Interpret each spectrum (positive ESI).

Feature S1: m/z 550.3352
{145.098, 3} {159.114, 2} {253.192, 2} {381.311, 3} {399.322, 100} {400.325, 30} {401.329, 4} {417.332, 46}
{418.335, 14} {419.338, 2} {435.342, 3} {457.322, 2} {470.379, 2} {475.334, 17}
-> Likely formula C27H48O8S ([M+NH4]+, ion C27H52NO8S+). Elutes at 5.4 min.

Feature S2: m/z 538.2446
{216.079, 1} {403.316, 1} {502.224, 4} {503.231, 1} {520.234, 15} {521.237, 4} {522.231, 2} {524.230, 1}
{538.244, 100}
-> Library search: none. Tentative formulas, best first: C27H40NO8S+ 0.49. Neutral losses: H2O to 520.234, 2 H2O to 502.224. Elutes at 5.4 min.

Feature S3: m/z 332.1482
{95.048, 3} {105.031, 6} {109.064, 4} {126.019, 8} {149.056, 13} {165.125, 100} [C11H17O+] {166.129, 11} {179.140, 4}
{207.138, 3}
-> Tentative composition C18H22NO5+. This ion alone may not settle the call. Elutes at 5.3 min.

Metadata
Source given for the study: food metagenome
Acquired on: maXis
Method: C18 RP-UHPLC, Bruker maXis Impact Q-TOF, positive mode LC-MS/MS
Extract: ethanol
Material: food and beverage
Dataset: Global Foodomics dataset 3500
